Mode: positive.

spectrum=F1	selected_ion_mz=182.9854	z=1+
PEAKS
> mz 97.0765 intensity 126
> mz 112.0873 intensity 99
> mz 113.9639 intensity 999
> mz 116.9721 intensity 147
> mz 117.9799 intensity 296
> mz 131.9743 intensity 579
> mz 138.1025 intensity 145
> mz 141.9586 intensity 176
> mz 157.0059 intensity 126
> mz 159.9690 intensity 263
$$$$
Reads as inorganic or metal-containing ion. (p = 0.80). Retention 645 s.

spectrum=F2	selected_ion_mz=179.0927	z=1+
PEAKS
> mz 95.0608 intensity 272 "C5H7N2+ (C3H4N2O lost)"
> mz 97.0765 intensity 113 "C5H9N2+ (C3H2N2O lost)"
> mz 110.0716 intensity 193 "C5H8N3+ (C3H3NO lost)"
> mz 112.0873 intensity 122 "C5H10N3+ (C3HNO lost)"
> mz 122.0714 intensity 107 "C6H8N3+ (C2H3NO lost)"
> mz 136.0869 intensity 219 "C7H10N3+ (HNCO lost)"
> mz 137.0821 intensity 999 "C6H9N4+ (C2H2O lost)"
> mz 138.1023 intensity 199
> mz 139.0976 intensity 130
> mz 179.0928 intensity 192 "C8H11N4O+ precursor"
$$$$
Ion C8H11N4O+, likely [M+H]+ of C8H10N4O; structure open. (p = 0.83). Retention 646 s.

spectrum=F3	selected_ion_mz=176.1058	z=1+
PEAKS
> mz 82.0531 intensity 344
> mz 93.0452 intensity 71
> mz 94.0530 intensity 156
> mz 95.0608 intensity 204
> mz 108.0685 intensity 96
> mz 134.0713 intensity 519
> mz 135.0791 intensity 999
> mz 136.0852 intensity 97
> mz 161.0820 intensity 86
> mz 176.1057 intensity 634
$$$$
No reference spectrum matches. No formula scored well. Low-mass fragments fit 134.0713 C7H8N3+. Retention 644 s.

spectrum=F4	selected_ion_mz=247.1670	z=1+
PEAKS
> mz 110.0715 intensity 56 "C5H8N3+ (C7H11N3 lost)"
> mz 124.0871 intensity 999 "C6H10N3+ (C6H9N3 lost)"
> mz 125.0906 intensity 65
> mz 137.0821 intensity 166 "C6H9N4+ (C6H10N2 lost)"
> mz 148.0867 intensity 57 "C8H10N3+ (C4H9N3 lost)"
> mz 161.0821 intensity 278 "C8H9N4+ (C4H10N2 lost)"
> mz 179.0925 intensity 191
> mz 189.1131 intensity 45
> mz 220.1194 intensity 80
> mz 247.1671 intensity 69 "C12H19N6+ precursor"
$$$$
Tentative composition C12H19N6+. Another ion of the same compound would help confirm this. (p = 0.55). Retention 645 s.

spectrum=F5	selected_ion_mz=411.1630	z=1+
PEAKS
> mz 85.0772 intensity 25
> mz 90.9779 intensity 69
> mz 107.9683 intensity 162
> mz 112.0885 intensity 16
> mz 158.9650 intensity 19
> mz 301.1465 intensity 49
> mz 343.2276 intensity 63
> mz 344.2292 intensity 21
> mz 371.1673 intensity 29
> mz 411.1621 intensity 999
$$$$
Tentative composition C18H28NaO9+. Another ion of the same compound would help confirm this. Retention 646 s.

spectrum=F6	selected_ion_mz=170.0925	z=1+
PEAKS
> mz 83.0609 intensity 376 "C4H7N2+ (C3H5NO2 lost)"
> mz 85.0765 intensity 191 "C4H9N2+ (C3H3NO2 lost)"
> mz 89.0714 intensity 693 "C3H9N2O+ (C4H3NO lost)"
> mz 97.0765 intensity 198 "C5H9N2+ (C2H3NO2 lost)"
> mz 98.0717 intensity 806 "C4H8N3+ (C3H4O2 lost)"
> mz 110.0716 intensity 217 "C5H8N3+ (C2H4O2 lost)"
> mz 111.0919 intensity 750 "C6H11N2+ (CHNO2 lost)"
> mz 113.1076 intensity 653
> mz 124.0870 intensity 999 "C6H10N3+ (CH2O2 lost)"
> mz 154.1338 intensity 370
$$$$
Ion C7H12N3O2+, likely [M+H]+ of C7H11N3O2; structure open. (p = 0.81). Retention 647 s.

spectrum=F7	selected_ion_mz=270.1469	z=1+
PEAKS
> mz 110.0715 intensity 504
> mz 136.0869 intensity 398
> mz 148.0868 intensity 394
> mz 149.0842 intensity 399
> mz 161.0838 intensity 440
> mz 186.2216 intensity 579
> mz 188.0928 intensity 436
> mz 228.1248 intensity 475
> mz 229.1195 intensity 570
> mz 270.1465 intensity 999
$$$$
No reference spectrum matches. No formula scored well. Low-mass fragments fit 136.0869 C7H10N3+, 110.0715 C5H8N3+. Often a marker: 110.0715 (histidine immonium); isomers are possible. Retention 645 s.

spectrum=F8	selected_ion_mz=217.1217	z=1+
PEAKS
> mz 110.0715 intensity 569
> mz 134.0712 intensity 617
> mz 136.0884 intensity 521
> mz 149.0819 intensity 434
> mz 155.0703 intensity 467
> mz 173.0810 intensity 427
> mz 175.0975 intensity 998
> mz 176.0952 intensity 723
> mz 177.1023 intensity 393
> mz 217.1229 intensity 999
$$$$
Tentative composition C14H17O2+. The call may need more than this one scan. Much of the strong signal is not assigned to this ion. Retention 645 s.

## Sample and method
Source: Homo sapiens
MS platform: Q Exactive
Preparation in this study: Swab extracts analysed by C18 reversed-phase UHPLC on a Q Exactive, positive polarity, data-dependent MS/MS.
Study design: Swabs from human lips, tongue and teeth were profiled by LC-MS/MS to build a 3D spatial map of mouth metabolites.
Method: C18 RP-UHPLC, Q Exactive, positive mode
Material: mouth swab
Title: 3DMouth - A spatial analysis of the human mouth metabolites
